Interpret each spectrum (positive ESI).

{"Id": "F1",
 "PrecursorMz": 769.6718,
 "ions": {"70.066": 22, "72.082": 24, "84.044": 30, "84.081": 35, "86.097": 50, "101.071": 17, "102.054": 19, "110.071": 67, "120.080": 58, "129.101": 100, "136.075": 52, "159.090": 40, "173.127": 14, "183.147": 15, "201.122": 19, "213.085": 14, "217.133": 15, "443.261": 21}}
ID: Small ions: 159.090 C10H11N2+, 102.054 C4H8NO2+, 101.071 C4H9N2O+, 86.097 C5H12N+, 84.081 C5H10N+, 84.044 C4H6NO+. Commonly read as 159.090 (tryptophan immonium), 86.097 (leucine or isoleucine immonium), 84.081 (lysine or pipecolate immonium), though other structures fit. No formula scored well. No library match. Eluted at 4.7 min.

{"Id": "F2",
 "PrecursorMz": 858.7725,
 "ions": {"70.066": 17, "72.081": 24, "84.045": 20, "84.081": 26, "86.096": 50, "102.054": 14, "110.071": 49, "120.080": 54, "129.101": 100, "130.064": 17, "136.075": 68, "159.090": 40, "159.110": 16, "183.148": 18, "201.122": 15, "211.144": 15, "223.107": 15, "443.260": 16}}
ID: Small ions: 159.090 C10H11N2+, 130.064 C9H8N+, 102.054 C4H8NO2+, 86.096 C5H12N+, 84.045 C4H6NO+. Commonly read as 159.090 (tryptophan immonium), 130.064 (indole methylene), 86.096 (leucine or isoleucine immonium), though other structures fit. No formula scored well. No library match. Eluted at 4.7 min.

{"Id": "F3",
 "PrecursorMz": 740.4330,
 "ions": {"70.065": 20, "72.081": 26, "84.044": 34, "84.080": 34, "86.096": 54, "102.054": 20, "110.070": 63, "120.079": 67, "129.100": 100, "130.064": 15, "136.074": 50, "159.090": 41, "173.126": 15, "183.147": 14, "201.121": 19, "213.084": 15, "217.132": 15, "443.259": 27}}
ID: Small ions: 130.064 C9H8N+, 110.070 C5H8N3+, 102.054 C4H8NO2+, 86.096 C5H12N+, 84.080 C5H10N+, 84.044 C4H6NO+, 72.081 C4H10N+, 70.065 C4H8N+. Commonly read as 110.070 (histidine immonium), 86.096 (leucine or isoleucine immonium), 84.080 (lysine or pipecolate immonium), though other structures fit. No formula scored well. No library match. Eluted at 4.7 min.

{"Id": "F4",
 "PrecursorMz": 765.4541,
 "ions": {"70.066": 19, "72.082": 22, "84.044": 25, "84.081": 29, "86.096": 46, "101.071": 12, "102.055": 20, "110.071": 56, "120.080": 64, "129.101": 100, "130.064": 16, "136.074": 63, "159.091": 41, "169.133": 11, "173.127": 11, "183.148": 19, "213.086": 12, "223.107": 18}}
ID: Small ions: 159.091 C10H11N2+, 130.064 C9H8N+, 102.055 C4H8NO2+, 101.071 C4H9N2O+, 86.096 C5H12N+, 84.044 C4H6NO+. Commonly read as 159.091 (tryptophan immonium), 130.064 (indole methylene), 86.096 (leucine or isoleucine immonium), though other structures fit. No formula scored well. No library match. Eluted at 4.7 min.

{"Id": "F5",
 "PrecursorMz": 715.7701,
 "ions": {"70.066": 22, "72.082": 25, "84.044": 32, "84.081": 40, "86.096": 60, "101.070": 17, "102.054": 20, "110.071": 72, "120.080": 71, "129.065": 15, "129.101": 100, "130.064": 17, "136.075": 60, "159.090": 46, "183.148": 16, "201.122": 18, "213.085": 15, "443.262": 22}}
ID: Small ions: 159.090 C10H11N2+, 130.064 C9H8N+, 129.065 C5H9N2O2+, 102.054 C4H8NO2+, 101.070 C4H9N2O+, 86.096 C5H12N+, 84.081 C5H10N+, 84.044 C4H6NO+. Commonly read as 159.090 (tryptophan immonium), 130.064 (indole methylene), 86.096 (leucine or isoleucine immonium), though other structures fit. No formula scored well. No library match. Eluted at 4.7 min.

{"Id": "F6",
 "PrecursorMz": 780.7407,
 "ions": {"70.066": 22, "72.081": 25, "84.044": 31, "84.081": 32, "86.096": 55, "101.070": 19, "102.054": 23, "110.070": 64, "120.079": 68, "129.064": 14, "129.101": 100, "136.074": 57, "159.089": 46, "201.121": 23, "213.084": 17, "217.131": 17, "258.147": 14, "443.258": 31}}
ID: Small ions: 129.064 C5H9N2O2+, 110.070 C5H8N3+, 102.054 C4H8NO2+, 101.070 C4H9N2O+, 86.096 C5H12N+, 84.081 C5H10N+, 84.044 C4H6NO+, 70.066 C4H8N+. Commonly read as 110.070 (histidine immonium), 86.096 (leucine or isoleucine immonium), 84.081 (lysine or pipecolate immonium), though other structures fit. No formula scored well. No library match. Eluted at 4.7 min.

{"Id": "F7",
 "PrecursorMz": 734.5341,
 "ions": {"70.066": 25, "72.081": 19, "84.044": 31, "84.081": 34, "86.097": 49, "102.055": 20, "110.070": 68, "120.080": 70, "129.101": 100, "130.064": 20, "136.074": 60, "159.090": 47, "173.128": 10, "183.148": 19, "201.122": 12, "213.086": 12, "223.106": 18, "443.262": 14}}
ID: Small ions: 159.090 C10H11N2+, 130.064 C9H8N+, 110.070 C5H8N3+, 102.055 C4H8NO2+, 86.097 C5H12N+, 84.081 C5H10N+, 84.044 C4H6NO+. Commonly read as 159.090 (tryptophan immonium), 130.064 (indole methylene), 110.070 (histidine immonium), though other structures fit. No formula scored well. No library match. Eluted at 4.7 min.

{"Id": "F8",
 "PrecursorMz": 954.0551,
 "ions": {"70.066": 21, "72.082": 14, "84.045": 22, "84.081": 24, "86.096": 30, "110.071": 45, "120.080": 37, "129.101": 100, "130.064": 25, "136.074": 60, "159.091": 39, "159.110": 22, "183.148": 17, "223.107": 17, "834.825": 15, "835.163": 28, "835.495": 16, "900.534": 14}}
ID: Small ions: 159.091 C10H11N2+, 130.064 C9H8N+, 86.096 C5H12N+, 84.081 C5H10N+, 84.045 C4H6NO+, 70.066 C4H8N+. Commonly read as 159.091 (tryptophan immonium), 130.064 (indole methylene), 86.096 (leucine or isoleucine immonium), though other structures fit. No formula scored well. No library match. Eluted at 4.7 min.

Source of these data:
Organism or sample type: Rattus sp.
Acquired on: maXis
Preparation in this study: C18 reversed-phase UHPLC with Bruker maXis Impact, positive polarity LC-MS/MS.
Sample: material: pelvic floor muscle; extract: dilution 1X
Project: Rat Pelvic Floor Muscles Test Dataset Upload 2
